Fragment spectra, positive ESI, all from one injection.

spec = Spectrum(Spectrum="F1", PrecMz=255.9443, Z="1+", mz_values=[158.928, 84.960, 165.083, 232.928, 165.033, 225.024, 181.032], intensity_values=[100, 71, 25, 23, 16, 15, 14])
Likely inorganic or metal-containing ion. Eluted at 7.1 min. Energy setting: 30.

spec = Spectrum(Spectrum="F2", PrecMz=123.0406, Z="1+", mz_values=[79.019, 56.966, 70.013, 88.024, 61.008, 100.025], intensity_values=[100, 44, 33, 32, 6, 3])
Reads as magnesium adduct ion (MgC4H7N2O+). Eluted at 7.1 min. Energy setting: 30.

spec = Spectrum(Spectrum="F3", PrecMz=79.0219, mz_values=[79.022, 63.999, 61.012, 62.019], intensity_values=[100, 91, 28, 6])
Tentative composition C2H7OS+. Eluted at 7.1 min. Energy setting: 30.
Candidates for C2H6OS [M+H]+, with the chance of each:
  Dimethyl sulfoxide, C[S+](C)[O-], p=41%
  2-Mercaptoethanol, OCCS, p=4%
  other, p=55%
Assigned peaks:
  61.012 C2H5S+
  79.022 precursor

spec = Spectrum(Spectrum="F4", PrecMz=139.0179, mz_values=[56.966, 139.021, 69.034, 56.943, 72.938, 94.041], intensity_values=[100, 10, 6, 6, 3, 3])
Reads as calcium adduct ion (CaC4H7N2O+). Eluted at 7.2 min. Energy setting: 30.

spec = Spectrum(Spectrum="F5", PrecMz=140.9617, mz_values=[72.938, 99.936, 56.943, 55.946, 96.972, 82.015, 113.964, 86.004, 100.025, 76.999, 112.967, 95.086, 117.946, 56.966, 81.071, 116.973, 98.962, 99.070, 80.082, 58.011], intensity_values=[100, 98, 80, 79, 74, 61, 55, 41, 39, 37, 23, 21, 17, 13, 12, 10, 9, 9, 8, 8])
Likely inorganic or metal-containing ion. Eluted at 7.2 min. Energy setting: 30.

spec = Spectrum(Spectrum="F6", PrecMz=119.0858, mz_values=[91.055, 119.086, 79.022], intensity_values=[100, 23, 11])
Ion formula C9H11+; adduct and structure open. This scan alone may not settle the call. Eluted at 7.2 min. Energy setting: 30.
Candidates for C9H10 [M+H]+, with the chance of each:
  Propenylbenzene, CC=Cc1ccccc1, p=26%
  Allylbenzene, C=CCc1ccccc1, p=4%
  other, p=70%
Assigned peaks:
  91.055 C7H7+
  119.086 precursor

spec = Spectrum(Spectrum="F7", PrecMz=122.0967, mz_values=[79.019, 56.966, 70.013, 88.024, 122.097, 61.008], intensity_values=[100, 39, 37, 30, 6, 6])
Tentative composition C8H12N+. The call may need more than this one scan. Much of the strong signal is not assigned to this ion. Eluted at 7.2 min. Energy setting: 30.

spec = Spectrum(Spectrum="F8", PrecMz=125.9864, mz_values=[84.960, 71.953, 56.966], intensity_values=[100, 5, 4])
Likely inorganic or metal-containing ion. Eluted at 7.2 min. Energy setting: 30.

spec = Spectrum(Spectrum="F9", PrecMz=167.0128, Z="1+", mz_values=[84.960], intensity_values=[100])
Likely inorganic or metal-containing ion. Eluted at 7.2 min. Energy setting: 30.

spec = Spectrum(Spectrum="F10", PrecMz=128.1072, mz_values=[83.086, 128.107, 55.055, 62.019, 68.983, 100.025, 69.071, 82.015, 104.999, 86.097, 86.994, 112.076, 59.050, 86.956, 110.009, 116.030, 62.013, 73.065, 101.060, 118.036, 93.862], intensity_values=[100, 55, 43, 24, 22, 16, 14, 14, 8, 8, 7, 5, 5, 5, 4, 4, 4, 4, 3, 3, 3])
Tentative composition C7H14NO+. Eluted at 7.2 min. Energy setting: 30.
Assigned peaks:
  55.055 C4H7+
  59.050 C3H7O+
  69.071 C5H9+
  83.086 C6H11+
  86.097 C5H12N+
  112.076 C6H10NO+
  128.107 precursor

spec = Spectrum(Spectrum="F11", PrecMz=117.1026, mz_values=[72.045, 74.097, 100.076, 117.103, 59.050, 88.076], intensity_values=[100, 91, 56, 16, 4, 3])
Likely 1,1-diethylurea, CCN(CC)C(N)=O (C5H12N2O, [M+H]+). Class: Organic carbonic acids and derivatives. Eluted at 7.2 min. Energy setting: 30.
Candidates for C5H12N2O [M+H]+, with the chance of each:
  1,1-diethylurea, CCN(CC)C(N)=O, p=75%
  other, p=25%
Assigned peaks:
  59.050 C3H7O+
  72.045 C3H6NO+
  74.097 C4H12N+
  100.076 C5H10NO+
  117.103 precursor

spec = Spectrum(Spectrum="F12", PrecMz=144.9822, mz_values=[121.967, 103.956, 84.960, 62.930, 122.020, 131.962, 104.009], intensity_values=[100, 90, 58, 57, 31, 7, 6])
Likely inorganic or metal-containing ion. Eluted at 7.2 min. Energy setting: 30.

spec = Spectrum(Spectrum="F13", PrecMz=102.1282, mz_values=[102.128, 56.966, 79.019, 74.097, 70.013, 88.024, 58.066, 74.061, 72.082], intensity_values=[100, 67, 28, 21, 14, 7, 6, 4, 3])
Tentative composition C6H16N+. The call may need more than this one scan. The spectrum may be mixed. Eluted at 7.3 min. Energy setting: 30.

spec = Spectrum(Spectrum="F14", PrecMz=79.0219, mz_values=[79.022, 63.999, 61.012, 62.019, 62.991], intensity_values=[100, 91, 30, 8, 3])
Tentative composition C2H7OS+. Eluted at 7.3 min. Energy setting: 30.
Candidates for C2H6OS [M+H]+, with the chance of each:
  Dimethyl sulfoxide, C[S+](C)[O-], p=41%
  2-Mercaptoethanol, OCCS, p=4%
  other, p=55%
Assigned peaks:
  61.012 C2H5S+
  79.022 precursor

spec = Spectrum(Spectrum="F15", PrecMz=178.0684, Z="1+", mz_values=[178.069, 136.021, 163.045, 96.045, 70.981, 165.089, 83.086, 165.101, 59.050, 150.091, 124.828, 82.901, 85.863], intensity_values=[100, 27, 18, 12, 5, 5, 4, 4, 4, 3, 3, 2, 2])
Ion C10H12NS+, likely [M+H]+ of C10H11NS; structure open. This scan alone may not settle the call. Eluted at 7.3 min. Energy setting: 30.
Candidates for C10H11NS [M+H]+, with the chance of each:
  2-propan-2-yl-1,3-benzothiazole, CC(C)c1nc2ccccc2s1, p=6%
  2-propan-2-ylthieno[2,3-b]pyridine, CC(C)c1cc2cccnc2s1, p=4%
  other, p=90%
Assigned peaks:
  136.021 C7H6NS+
  163.045 C9H9NS+•
  178.069 precursor

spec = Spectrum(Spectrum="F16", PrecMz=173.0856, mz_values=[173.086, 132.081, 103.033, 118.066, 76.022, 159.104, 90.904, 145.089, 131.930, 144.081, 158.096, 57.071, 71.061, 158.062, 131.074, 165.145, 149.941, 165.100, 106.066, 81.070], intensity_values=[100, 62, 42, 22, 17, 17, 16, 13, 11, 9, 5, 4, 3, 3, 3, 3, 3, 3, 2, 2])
Tentative composition C6H13N4S+. Eluted at 7.3 min. Energy setting: 30.

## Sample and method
Sample origin: Homo sapiens
MS platform: Thermo Q Exactive Orbitrap
Method: positive mode, reversed phase
Strain: 5637 bladder cancer cell line
Material: cultured cells
Treatment: normoxia (control)
Time: 24 h
This injection: sample source: 5637 cells
Title: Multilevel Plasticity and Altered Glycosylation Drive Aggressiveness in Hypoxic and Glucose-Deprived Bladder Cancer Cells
